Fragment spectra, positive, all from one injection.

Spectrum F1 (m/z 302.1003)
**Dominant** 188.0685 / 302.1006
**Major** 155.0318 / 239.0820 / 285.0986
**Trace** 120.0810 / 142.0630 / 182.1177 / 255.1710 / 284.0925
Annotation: Ion C14H17NNaO5+, likely [M+Na]+ of C14H17NO5; structure open. Likely class: Carboxylic acids and derivatives. A better scan would help confirm this. (p = 0.90). Retention time: 3.4 min.
Assigned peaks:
120.0810 = C8H10N+
142.0630 = C8H9NNa+
155.0318 = C5H8NaO4+
182.1177 = C10H16NO2+
188.0685 = C9H11NNaO2+
302.1006 = C14H17NNaO5+ precursor

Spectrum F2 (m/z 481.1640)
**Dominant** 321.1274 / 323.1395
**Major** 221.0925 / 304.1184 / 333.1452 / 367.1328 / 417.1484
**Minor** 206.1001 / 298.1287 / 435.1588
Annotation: Ion C22H29N2O8S+, likely [M+H]+ of C22H28N2O8S; structure open. A better scan would help confirm this. (p = 0.88). Retention time: 3.2 min.
Assigned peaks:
206.1001 = C12H16NS+
221.0925 = C11H13N2O3+
298.1287 = C14H20NO6+
304.1184 = C16H18NO5+
321.1274 = C16H21N2O3S+
323.1395 = C19H19N2O3+
333.1452 = C17H21N2O5+
367.1328 = C17H23N2O5S+
417.1484 = C21H25N2O5S+ loss of CH2O2 + H2O
435.1588 = C21H27N2O6S+ loss of CH2O2

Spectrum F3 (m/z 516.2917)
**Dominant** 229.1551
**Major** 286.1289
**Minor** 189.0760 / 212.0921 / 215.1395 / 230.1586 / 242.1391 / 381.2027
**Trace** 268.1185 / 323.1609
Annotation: Ion C24H42N3O9+, likely [M+H]+ of C24H41N3O9; structure open. A better scan would help confirm this. (p = 0.72). Retention time: 3.4 min.
Assigned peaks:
189.0760 = C8H13O5+
212.0921 = C10H14NO4+
215.1395 = C10H19N2O3+
229.1551 = C11H21N2O3+
242.1391 = C12H20NO4+
268.1185 = C13H18NO5+
286.1289 = C13H20NO6+
323.1609 = C16H23N2O5+
381.2027 = C19H29N2O6+

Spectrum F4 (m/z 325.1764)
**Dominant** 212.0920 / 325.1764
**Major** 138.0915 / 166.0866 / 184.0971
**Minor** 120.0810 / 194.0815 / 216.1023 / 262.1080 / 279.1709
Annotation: Ion formula probably C16H25N2O5+. (p = 0.76). Retention time: 3.3 min.
Assigned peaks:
120.0810 = C8H10N+
138.0915 = C8H12NO+
166.0866 = C9H12NO2+
184.0971 = C9H14NO3+
194.0815 = C10H12NO3+
212.0920 = C10H14NO4+
216.1023 = C13H14NO2+
262.1080 = C14H16NO4+ loss of C2H9NO
279.1709 = C15H23N2O3+ loss of CH2O2
325.1764 = C16H25N2O5+ precursor

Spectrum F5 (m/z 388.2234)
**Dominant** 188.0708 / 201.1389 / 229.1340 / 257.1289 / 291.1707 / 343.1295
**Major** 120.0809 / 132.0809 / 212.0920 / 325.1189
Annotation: Ion C21H30N3O4+, likely [M+H]+ of C21H29N3O4; structure open. A better scan would help confirm this. (p = 0.73). Retention time: 3.4 min.
Assigned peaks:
120.0809 = C8H10N+
132.0809 = C9H10N+
188.0708 = C11H10NO2+
201.1389 = C13H17N2+
212.0920 = C10H14NO4+
229.1340 = C14H17N2O+
257.1289 = C15H17N2O2+
291.1707 = C16H23N2O3+ loss of C5H7NO

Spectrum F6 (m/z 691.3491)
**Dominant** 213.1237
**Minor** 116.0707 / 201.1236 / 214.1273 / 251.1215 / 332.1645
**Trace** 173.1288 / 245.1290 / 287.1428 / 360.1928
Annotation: Ion formula probably C33H51N6O8S+. Likely class: Polypeptides. (p = 0.89). Retention time: 3.6 min.
Assigned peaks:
116.0707 = C5H10NO2+
173.1288 = C8H17N2O2+
201.1236 = C9H17N2O3+
213.1237 = C10H17N2O3+
245.1290 = C14H17N2O2+
251.1215 = C13H19N2OS+

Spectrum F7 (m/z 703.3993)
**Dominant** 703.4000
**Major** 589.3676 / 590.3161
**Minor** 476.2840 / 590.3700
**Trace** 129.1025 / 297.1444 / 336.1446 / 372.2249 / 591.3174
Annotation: No formula scored well. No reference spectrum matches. Retention time: 3.1 min.

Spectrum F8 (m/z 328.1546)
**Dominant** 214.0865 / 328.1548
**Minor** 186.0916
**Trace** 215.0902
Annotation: Ion C19H22NO4+, likely [M+H]+ of C19H21NO4; structure open. (p = 0.74). Retention time: 3.7 min.
Assigned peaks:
186.0916 = C12H12NO+
214.0865 = C13H12NO2+
328.1548 = C19H22NO4+ precursor

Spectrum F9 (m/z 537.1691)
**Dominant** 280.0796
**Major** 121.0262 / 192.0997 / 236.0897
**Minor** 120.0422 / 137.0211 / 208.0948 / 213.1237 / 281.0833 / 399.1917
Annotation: Ion C22H30N2NaO12+, likely [2M+Na]+ of C11H15NO6; structure open. Likely class: Carboxylic acids and derivatives. Another ion of the same compound would help confirm this. (p = 0.89). Retention time: 3.5 min.
Assigned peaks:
120.0422 = C5H7NNaO+
121.0262 = C5H6NaO2+
137.0211 = C5H6NaO3+
192.0997 = C9H15NNaO2+
208.0948 = C9H15NNaO3+
213.1237 = C10H17N2O3+
236.0897 = C10H15NNaO4+
280.0796 = C11H15NNaO6+

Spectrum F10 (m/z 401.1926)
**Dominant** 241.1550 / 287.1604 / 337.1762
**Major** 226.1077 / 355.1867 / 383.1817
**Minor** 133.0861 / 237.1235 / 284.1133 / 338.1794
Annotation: Ion formula probably C18H29N2O8+. (p = 0.81). Retention time: 3.4 min.
Assigned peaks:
133.0861 = C6H13O3+
226.1077 = C11H16NO4+
237.1235 = C12H17N2O3+
241.1550 = C12H21N2O3+
284.1133 = C13H18NO6+
287.1604 = C13H23N2O5+
337.1762 = C17H25N2O5+ loss of CH2O2 + H2O
355.1867 = C17H27N2O6+ loss of CH2O2
383.1817 = C18H27N2O7+ loss of H2O

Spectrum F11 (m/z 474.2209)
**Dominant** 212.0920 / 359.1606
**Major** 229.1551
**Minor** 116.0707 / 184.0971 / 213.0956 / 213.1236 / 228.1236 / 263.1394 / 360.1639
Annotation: Fragments with one fitting formula: 116.0707 C5H10NO2+. Tentative formulas, best first: C22H33N3NaO7+ (score 0.21, explains 92%). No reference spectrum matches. Retention time: 3.7 min.

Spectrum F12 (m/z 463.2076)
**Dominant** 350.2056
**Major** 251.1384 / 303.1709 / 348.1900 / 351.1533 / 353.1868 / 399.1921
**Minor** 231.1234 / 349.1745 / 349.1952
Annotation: Ion formula C23H31N2O8+; adduct and structure open. A better scan would help confirm this. Retention time: 3.5 min.

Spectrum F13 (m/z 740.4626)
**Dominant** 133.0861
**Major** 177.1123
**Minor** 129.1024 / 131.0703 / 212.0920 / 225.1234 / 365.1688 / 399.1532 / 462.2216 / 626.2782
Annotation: Tentatively HO-PEG16-OH, OCCOCCOCCOCCOCCOCCOCCOCCOCCOCCOCCOCCOCCOCCOCCOCCO (C32H66O17, [M+NH4]+). (p = 0.63). Retention time: 3.3 min.
Assigned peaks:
131.0703 = C6H11O3+
133.0861 = C6H13O3+
177.1123 = C8H17O4+
212.0920 = C10H14NO4+
Candidates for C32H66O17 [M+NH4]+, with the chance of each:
HO-PEG16-OH, OCCOCCOCCOCCOCCOCCOCCOCCOCCOCCOCCOCCOCCOCCOCCOCCO, p=0.63
not listed, p=0.37

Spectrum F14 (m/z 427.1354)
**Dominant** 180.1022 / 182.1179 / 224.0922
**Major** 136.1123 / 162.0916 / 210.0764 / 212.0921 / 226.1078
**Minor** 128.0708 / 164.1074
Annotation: Tentative formulas, best first: C18H23N2O10+ (score 0.81, explains 97%); C19H27N2O5S2+ (score 0.11, explains 100%). Top candidate: [M+H]+ of C18H22N2O10. Assuming C18H23N2O10+: main product ions: 226.1078 C11H16NO4+, 224.0922 C11H14NO4+, 212.0921 C10H14NO4+, 210.0764 C10H12NO4+, 182.1179 C10H16NO2+, 180.1022 C10H14NO2+, 164.1074 C10H14NO+, 162.0916 C10H12NO+, 136.1123 C9H14N+, 128.0708 C6H10NO2+. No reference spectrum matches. Retention time: 3.0 min.

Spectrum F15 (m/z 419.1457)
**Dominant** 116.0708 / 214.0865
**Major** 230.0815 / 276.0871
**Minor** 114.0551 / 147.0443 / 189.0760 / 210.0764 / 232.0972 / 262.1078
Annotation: Tentative formulas, best first: C20H23N2O8+ (score 0.82, explains 94%). Top candidate: [M+H]+ of C20H22N2O8. Assuming C20H23N2O8+: assigned ions: 276.0871 C14H14NO5+, 262.1078 C14H16NO4+, 232.0972 C13H14NO3+, 230.0815 C13H12NO3+, 214.0865 C13H12NO2+, 210.0764 C10H12NO4+, 189.0760 C8H13O5+, 147.0443 C9H7O2+, 116.0708 C5H10NO2+, 114.0551 C5H8NO2+. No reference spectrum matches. Retention time: 3.1 min.

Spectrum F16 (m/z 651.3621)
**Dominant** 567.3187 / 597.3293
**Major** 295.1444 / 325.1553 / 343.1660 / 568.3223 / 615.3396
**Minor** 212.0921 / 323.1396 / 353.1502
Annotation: Neutral losses: 2 H2O to 615.3396, 3 H2O to 597.3293. No formula scored well. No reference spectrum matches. Retention time: 3.6 min.

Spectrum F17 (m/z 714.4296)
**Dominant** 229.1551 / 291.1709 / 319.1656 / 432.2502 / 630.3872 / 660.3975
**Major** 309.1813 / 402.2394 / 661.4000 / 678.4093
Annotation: Neutral losses: 2 H2O to 678.4093, 3 H2O to 660.3975. No formula scored well. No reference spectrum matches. Retention time: 3.7 min.

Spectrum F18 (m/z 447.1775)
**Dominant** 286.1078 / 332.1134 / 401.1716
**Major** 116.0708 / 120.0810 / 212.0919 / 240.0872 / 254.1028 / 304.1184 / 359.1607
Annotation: Ion C22H27N2O8+, likely [M+H]+ of C22H26N2O8; structure open. A better scan would help confirm this. (p = 0.73). Retention time: 3.5 min.
Assigned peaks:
116.0708 = C5H10NO2+
120.0810 = C8H10N+
212.0919 = C10H14NO4+
240.0872 = C11H14NO5+
254.1028 = C12H16NO5+
286.1078 = C16H16NO4+
304.1184 = C16H18NO5+
332.1134 = C17H18NO6+
359.1607 = C19H23N2O5+ loss of C3H4O3
401.1716 = C21H25N2O6+ loss of CH2O2

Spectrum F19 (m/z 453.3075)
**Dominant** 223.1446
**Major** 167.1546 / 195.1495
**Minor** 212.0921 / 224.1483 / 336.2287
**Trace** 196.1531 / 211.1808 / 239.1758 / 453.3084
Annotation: Ion C23H41N4O5+, likely [M+H]+ of C23H40N4O5; structure open. (p = 0.73). Retention time: 3.3 min.
Assigned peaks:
167.1546 = C10H19N2+
195.1495 = C11H19N2O+
212.0921 = C10H14NO4+
223.1446 = C12H19N2O2+
336.2287 = C18H30N3O3+
453.3084 = C23H41N4O5+ precursor

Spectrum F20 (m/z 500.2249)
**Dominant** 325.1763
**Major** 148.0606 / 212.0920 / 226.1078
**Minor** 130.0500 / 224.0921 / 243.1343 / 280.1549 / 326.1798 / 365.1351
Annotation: Fragments with one fitting formula: 148.0606 C5H10NO4+, 130.0500 C5H8NO3+. Tentative formulas, best first: C22H34N3O10+ (score 0.10, explains 95%). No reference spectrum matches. Retention time: 3.3 min.

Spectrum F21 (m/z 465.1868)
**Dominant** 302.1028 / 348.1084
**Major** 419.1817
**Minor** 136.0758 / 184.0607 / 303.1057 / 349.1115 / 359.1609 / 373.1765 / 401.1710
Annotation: Ion C22H29N2O9+, likely [M+H]+ of C22H28N2O9; structure open. (p = 0.90). Retention time: 3.2 min.
Assigned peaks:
136.0758 = C8H10NO+
184.0607 = C8H10NO4+
302.1028 = C16H16NO5+
348.1084 = C17H18NO7+
359.1609 = C19H23N2O5+
373.1765 = C20H25N2O5+ loss of C2H4O4
401.1710 = C21H25N2O6+ loss of CH2O2 + H2O
419.1817 = C21H27N2O7+ loss of CH2O2

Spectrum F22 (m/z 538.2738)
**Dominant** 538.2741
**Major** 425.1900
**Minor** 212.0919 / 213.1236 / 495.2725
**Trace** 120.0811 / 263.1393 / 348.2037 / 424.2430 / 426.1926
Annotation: Ion formula probably C26H40N3O9+. A better scan would help confirm this. Retention time: 3.6 min.

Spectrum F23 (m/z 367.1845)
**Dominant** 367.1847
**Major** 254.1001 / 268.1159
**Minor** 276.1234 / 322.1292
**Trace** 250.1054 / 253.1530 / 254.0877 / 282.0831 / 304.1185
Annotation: Ion C16H28N2NaO6+, likely [M+Na]+ of C16H28N2O6; structure open. Likely class: Carboxylic acids and derivatives. A better scan would help confirm this. (p = 0.89). Retention time: 3.5 min.
Assigned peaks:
250.1054 = C11H17NNaO4+
253.1530 = C11H22N2NaO3+
254.1001 = C10H17NNaO5+
268.1159 = C11H19NNaO5+ loss of C5H9NO
276.1234 = C15H18NO4+ loss of CH10NNaO2
282.0831 = C10H15N2NaO6+•
367.1847 = C16H28N2NaO6+ precursor

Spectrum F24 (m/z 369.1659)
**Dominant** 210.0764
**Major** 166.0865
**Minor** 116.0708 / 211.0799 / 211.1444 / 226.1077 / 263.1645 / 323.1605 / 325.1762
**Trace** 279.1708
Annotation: Ion C17H25N2O7+, likely [M+H]+ of C17H24N2O7; structure open. Likely class: Carboxylic acids and derivatives. (p = 0.87). Retention time: 3.5 min.
Assigned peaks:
116.0708 = C5H10NO2+
166.0865 = C9H12NO2+
210.0764 = C10H12NO4+
211.1444 = C11H19N2O2+
226.1077 = C11H16NO4+
263.1645 = C16H23O3+
323.1605 = C16H23N2O5+ loss of CH2O2
325.1762 = C16H25N2O5+ loss of CO2

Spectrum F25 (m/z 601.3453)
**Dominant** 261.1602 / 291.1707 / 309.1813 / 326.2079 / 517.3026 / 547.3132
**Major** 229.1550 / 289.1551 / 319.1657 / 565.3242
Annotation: Ion C28H49N4O10+, likely [M+H]+ of C28H48N4O10; structure open. (p = 0.72). Retention time: 3.3 min.
Assigned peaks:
229.1550 = C11H21N2O3+
261.1602 = C15H21N2O2+
289.1551 = C16H21N2O3+
291.1707 = C16H23N2O3+
309.1813 = C16H25N2O4+
319.1657 = C17H23N2O4+
326.2079 = C16H28N3O4+
547.3132 = C28H43N4O7+ loss of 3 H2O
565.3242 = C28H45N4O8+ loss of 2 H2O

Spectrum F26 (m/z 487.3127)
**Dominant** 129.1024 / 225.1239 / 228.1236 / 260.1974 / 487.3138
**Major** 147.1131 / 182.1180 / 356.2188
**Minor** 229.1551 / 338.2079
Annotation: Ion C23H43N4O7+, likely [M+H]+ of C23H42N4O7; structure open. (p = 0.88). Retention time: 3.3 min.
Assigned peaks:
147.1131 = C6H15N2O2+
182.1180 = C10H16NO2+
225.1239 = C11H17N2O3+
228.1236 = C11H18NO4+
229.1551 = C11H21N2O3+
260.1974 = C12H26N3O3+
338.2079 = C17H28N3O4+
356.2188 = C17H30N3O5+
487.3138 = C23H43N4O7+ precursor

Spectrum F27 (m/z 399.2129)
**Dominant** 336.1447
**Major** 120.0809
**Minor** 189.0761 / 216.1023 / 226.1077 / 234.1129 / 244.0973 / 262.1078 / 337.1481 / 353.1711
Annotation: Ion formula probably C19H31N2O7+. (p = 0.55). Retention time: 3.1 min.
Assigned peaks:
120.0809 = C8H10N+
189.0761 = C8H13O5+
216.1023 = C13H14NO2+
226.1077 = C11H16NO4+
234.1129 = C13H16NO3+
336.1447 = C17H22NO6+ loss of C2H9NO
353.1711 = C17H25N2O6+ loss of C2H6O

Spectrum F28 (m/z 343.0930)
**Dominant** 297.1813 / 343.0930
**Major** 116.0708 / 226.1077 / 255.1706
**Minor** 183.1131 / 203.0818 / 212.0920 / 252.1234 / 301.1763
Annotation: Reads as calcium adduct ion (CaC11H19N4O6+). (p = 0.52). Retention time: 3.5 min.

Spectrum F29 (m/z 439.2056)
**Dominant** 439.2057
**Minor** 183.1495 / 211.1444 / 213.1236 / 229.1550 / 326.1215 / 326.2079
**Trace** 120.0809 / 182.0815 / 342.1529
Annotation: Fragments with one fitting formula: 120.0809 C8H10N+. No formula scored well. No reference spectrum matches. Retention time: 3.2 min.

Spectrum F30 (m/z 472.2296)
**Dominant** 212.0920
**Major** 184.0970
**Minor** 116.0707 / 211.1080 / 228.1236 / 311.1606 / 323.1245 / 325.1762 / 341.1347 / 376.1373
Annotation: Ion C21H34N3O9+, likely [M+H]+ of C21H33N3O9; structure open. A better scan would help confirm this. (p = 0.91). Retention time: 3.2 min.
Assigned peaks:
116.0707 = C5H10NO2+
184.0970 = C9H14NO3+
211.1080 = C10H15N2O3+
212.0920 = C10H14NO4+
228.1236 = C11H18NO4+
311.1606 = C15H23N2O5+
323.1245 = C15H19N2O6+
325.1762 = C16H25N2O5+
341.1347 = C15H21N2O7+

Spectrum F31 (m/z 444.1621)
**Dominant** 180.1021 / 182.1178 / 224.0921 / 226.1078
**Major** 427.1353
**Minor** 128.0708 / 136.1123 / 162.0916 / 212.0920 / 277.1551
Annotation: Ion formula probably C18H26N3O10+. (p = 0.56). Retention time: 3.0 min.
Assigned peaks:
128.0708 = C6H10NO2+
136.1123 = C9H14N+
162.0916 = C10H12NO+
180.1021 = C10H14NO2+
182.1178 = C10H16NO2+
212.0920 = C10H14NO4+
224.0921 = C11H14NO4+
226.1078 = C11H16NO4+
277.1551 = C15H21N2O3+
427.1353 = C18H23N2O10+ loss of NH3

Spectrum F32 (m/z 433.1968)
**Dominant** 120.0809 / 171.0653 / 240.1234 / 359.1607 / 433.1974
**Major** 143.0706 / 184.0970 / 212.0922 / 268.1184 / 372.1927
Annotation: Ion C22H29N2O7+, likely [M+H]+ of C22H28N2O7; structure open. (p = 0.71). Retention time: 3.4 min.
Assigned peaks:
120.0809 = C8H10N+
143.0706 = C7H11O3+
171.0653 = C8H11O4+
184.0970 = C9H14NO3+
212.0922 = C10H14NO4+
240.1234 = C12H18NO4+
268.1184 = C13H18NO5+
359.1607 = C19H23N2O5+ loss of C3H6O2
433.1974 = C22H29N2O7+ precursor

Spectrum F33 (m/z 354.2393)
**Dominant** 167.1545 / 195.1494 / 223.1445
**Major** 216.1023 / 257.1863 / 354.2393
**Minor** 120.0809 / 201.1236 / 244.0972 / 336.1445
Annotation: Ion C18H32N3O4+, likely [M+H]+ of C18H31N3O4; structure open. (p = 0.85). Retention time: 3.0 min.
Assigned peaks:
120.0809 = C8H10N+
167.1545 = C10H19N2+
195.1494 = C11H19N2O+
201.1236 = C9H17N2O3+
223.1445 = C12H19N2O2+
257.1863 = C13H25N2O3+ loss of C5H7NO
354.2393 = C18H32N3O4+ precursor

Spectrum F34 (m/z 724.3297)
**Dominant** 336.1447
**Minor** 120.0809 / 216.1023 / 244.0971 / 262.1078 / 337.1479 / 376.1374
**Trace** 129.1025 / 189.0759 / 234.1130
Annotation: Ion C34H50N3O14+, likely [2M+NH4]+ of C17H23NO7; structure open. Another ion of the same compound would help confirm this. (p = 0.73). Retention time: 3.1 min.
Assigned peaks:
120.0809 = C8H10N+
216.1023 = C13H14NO2+
244.0971 = C14H14NO3+
262.1078 = C14H16NO4+
336.1447 = C17H22NO6+

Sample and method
Organism or sample type: Bradyrhizobium sp. CF659
MS platform: Q Exactive
Preparation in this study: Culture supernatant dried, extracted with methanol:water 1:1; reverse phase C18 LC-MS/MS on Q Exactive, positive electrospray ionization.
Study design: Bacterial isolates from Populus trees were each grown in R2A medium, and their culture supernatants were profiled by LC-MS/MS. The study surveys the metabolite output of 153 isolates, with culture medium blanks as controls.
Medium: R2A
Strain: Bradyrhizobium sp. CF659
Material: culture supernatant
Method: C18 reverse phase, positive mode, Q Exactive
Extract: methanol-water (1:1)
Dataset: Populus trees 153 microbial isolates
